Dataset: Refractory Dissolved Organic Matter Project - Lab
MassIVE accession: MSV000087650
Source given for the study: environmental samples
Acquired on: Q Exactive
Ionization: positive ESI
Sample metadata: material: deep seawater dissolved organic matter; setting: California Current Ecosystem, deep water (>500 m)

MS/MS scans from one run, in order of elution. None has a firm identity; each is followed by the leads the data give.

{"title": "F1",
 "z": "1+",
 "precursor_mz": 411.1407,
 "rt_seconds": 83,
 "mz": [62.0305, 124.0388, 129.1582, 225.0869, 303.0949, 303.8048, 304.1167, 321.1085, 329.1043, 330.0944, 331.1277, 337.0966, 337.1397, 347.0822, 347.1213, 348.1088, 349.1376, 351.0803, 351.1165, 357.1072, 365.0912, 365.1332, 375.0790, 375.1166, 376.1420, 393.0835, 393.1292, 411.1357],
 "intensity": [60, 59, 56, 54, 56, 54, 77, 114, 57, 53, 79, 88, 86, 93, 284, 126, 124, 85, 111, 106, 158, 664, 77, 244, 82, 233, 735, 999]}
Losses from the precursor: H2O to 393.1292, CH2O2 to 365.1332, 3 H2O to 357.1072, C2H2O3 to 337.1397. Fragments with one fitting formula: 124.0388 C6H6NO2+.

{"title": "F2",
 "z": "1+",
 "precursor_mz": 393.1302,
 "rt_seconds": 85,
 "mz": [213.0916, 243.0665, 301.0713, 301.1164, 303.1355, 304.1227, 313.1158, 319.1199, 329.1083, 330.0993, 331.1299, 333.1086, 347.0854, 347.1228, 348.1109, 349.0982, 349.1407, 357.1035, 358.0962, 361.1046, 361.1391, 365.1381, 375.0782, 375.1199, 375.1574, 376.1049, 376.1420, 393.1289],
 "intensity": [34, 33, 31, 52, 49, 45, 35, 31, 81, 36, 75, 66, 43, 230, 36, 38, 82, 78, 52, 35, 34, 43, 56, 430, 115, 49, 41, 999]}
Ion formula probably C21H22NaO6+. Another ion of the same compound would help confirm this. Estimated probability 0.78.
Peak assignments: 393.1289 C21H22NaO6+ precursor | 375.1199 C21H20NaO5+ loss of H2O | 349.1407 C20H22NaO4+ loss of CO2 | 347.1228 C20H20NaO4+ loss of CH2O2 | 333.1086 C19H18NaO4+ loss of C2H4O2 | 331.1299 C20H20NaO3+ loss of CH2O3

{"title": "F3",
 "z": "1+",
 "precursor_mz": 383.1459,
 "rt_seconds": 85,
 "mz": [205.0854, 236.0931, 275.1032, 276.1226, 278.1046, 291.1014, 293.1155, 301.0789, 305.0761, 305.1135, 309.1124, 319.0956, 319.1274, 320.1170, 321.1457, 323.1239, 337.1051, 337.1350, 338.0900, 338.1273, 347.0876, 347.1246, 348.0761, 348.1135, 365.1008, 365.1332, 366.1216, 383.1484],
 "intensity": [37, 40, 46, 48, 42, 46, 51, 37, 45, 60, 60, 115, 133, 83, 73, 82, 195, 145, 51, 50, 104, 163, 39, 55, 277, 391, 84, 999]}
Losses from the precursor: H2O to 365.1332, 2 H2O to 347.1246, C2H4O2 to 323.1239.

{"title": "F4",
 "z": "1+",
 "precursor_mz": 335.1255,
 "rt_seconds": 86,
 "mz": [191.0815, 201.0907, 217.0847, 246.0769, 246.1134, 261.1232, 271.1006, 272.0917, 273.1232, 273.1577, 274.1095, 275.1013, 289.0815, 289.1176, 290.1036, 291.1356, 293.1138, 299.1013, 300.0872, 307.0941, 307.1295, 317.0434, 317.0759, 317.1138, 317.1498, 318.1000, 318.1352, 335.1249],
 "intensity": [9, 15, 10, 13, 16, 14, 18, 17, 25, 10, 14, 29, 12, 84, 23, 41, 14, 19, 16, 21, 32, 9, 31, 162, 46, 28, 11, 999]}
Losses from the precursor: H2O to 317.1138, CO to 307.1295, CO2 to 291.1356, CH3NO to 290.1036.

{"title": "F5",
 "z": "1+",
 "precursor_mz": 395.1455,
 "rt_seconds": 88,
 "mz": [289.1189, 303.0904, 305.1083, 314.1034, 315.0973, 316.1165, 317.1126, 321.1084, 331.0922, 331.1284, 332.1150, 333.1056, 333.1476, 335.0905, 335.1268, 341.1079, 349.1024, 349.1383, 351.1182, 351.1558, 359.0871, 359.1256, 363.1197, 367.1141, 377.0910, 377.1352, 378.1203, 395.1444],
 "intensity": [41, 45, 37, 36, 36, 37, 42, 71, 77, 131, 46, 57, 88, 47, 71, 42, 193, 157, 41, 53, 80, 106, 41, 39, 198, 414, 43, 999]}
Reads as metal adduct ion. Estimated probability 0.67.

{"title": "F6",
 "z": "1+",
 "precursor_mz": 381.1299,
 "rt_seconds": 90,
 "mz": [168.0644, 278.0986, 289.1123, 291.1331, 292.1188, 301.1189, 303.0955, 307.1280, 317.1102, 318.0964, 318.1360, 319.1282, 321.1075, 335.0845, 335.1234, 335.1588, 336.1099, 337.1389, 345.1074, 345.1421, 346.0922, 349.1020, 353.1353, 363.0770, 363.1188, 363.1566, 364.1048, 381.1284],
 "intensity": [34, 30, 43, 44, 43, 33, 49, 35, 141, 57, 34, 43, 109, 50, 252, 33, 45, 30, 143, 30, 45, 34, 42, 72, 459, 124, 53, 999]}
Reads as metal adduct ion. Estimated probability 0.64.

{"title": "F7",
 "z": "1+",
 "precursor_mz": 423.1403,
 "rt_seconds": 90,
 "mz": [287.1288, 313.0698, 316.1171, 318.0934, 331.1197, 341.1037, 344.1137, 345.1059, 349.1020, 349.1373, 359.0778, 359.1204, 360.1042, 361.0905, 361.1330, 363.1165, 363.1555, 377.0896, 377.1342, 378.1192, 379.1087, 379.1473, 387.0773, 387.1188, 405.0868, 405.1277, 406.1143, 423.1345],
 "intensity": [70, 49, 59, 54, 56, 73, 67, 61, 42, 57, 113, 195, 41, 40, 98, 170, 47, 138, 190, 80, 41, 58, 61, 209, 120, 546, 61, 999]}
Losses from the precursor: H2O to 405.1277, 2 H2O to 387.1188, CH2O2 to 377.1342.

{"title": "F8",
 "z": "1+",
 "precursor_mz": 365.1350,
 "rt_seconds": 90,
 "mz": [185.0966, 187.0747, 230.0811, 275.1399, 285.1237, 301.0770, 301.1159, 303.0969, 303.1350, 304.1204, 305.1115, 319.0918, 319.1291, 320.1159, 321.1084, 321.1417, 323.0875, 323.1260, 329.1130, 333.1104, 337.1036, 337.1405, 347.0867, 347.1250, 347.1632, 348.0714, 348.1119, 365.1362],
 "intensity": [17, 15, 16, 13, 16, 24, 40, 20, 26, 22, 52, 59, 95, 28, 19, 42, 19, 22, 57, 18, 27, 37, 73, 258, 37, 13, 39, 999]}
Losses from the precursor: C2H4 to 337.1036, 2 H2O to 329.1130, CH2O2 to 319.1291, C2H6O to 319.0918. Candidate ion formulas, none certain: C20H22NaO5+ 0.48.

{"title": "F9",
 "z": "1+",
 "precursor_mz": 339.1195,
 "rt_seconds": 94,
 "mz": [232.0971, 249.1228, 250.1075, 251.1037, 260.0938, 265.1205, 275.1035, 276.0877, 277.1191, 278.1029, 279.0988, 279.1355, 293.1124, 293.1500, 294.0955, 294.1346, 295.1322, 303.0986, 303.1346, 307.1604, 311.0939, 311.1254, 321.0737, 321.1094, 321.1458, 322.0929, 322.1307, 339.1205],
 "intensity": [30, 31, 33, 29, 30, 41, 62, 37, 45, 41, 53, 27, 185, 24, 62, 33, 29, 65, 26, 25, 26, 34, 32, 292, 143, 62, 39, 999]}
Losses from the precursor: NH3 to 322.0929, 2 H2O to 303.0986, CH2O2 to 293.1124, CH2O2 + H2O to 275.1035.

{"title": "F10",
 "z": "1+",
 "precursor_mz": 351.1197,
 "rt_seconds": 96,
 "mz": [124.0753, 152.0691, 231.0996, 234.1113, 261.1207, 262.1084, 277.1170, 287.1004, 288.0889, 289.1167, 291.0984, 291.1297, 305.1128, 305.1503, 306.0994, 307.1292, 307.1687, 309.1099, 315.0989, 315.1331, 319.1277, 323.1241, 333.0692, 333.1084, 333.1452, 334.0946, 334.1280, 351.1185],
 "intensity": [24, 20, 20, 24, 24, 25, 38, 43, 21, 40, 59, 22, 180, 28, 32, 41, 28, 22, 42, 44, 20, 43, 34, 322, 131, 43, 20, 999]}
Losses from the precursor: H2O to 333.1084, CO to 323.1241, CH2O2 to 305.1128, C2H4O2 to 291.0984. Fragments with one fitting formula: 124.0753 C7H10NO+.

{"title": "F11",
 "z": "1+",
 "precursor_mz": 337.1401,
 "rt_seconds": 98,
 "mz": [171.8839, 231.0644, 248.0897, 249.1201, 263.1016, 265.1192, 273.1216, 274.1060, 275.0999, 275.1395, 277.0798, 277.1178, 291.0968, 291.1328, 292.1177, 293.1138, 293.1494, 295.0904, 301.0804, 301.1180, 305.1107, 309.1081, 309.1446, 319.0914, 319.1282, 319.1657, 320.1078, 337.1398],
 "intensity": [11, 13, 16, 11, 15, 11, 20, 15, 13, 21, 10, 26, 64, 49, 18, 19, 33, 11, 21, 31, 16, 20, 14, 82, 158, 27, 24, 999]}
Ion formula probably C16H21N2O6+. Estimated probability 0.85.
Peak assignments: 337.1398 C16H21N2O6+ precursor | 319.1282 C16H19N2O5+ loss of H2O | 301.1180 C16H17N2O4+ loss of 2 H2O | 295.0904 C13H15N2O6+ loss of C3H6 | 293.1494 C15H21N2O4+ loss of CO2 | 292.1177 C15H18NO5+ loss of CH3NO | 291.1328 C15H19N2O4+ loss of CH2O2 | 291.0968 C14H15N2O5+ loss of C2H6O | 277.1178 C14H17N2O4+ loss of C2H4O2 | 277.0798 C13H13N2O5+ loss of C3H8O | 274.1060 C15H16NO4+ loss of CH5NO2 | 273.1216 C15H17N2O3+ loss of CH2O2 + H2O | 263.1016 C13H15N2O4+ loss of C3H6O2 | 231.0644 C13H11O4+

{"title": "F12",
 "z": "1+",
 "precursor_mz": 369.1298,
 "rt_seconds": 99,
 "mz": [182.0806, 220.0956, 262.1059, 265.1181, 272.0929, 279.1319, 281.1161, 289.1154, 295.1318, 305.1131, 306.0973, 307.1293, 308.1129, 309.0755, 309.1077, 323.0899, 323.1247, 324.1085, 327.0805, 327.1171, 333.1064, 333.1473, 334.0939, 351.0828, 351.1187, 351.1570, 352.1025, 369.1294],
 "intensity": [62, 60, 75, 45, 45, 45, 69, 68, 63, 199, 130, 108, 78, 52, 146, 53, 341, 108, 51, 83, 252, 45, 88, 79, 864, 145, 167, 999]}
Losses from the precursor: NH3 to 352.1025, H2O to 351.1187, CH2O2 to 323.1247, CH2O2 + H2O to 305.1131.

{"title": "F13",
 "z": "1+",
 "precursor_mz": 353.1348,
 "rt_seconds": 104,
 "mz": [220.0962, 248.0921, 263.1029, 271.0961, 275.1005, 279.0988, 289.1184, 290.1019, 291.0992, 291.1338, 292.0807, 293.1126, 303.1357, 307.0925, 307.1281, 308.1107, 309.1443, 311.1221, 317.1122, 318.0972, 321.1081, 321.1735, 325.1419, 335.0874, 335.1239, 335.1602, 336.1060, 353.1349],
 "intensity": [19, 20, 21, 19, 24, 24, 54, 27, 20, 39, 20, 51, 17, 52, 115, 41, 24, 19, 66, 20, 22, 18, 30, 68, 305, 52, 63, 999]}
Losses from the precursor: H2O to 335.1239, 2 H2O to 317.1122, CH2O2 to 307.1281, CH2O2 + H2O to 289.1184.

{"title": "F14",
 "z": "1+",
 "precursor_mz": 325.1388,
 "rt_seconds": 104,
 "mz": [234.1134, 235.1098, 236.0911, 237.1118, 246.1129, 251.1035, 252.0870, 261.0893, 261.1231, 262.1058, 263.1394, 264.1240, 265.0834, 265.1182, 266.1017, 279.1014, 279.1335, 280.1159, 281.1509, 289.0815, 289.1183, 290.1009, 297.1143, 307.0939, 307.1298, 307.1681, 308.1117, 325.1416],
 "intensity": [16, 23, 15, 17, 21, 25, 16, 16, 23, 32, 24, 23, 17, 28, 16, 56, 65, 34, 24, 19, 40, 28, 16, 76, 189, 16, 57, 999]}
Losses from the precursor: NH3 to 308.1117, H2O + NH3 to 290.1009, CH3NO to 280.1159, CH2O2 to 279.1335.

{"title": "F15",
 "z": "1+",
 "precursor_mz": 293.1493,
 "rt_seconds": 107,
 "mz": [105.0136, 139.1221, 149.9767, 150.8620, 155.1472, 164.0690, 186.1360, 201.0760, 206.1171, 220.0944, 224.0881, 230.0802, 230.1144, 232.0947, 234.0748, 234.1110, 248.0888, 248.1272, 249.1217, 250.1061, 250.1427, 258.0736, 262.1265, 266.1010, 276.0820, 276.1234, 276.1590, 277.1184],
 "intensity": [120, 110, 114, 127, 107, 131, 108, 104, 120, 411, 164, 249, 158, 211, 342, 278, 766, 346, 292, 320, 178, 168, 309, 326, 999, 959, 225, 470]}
Ion formula probably C15H21N2O4+. This scan alone may not settle the call. Much of the strong signal is not assigned to this ion.
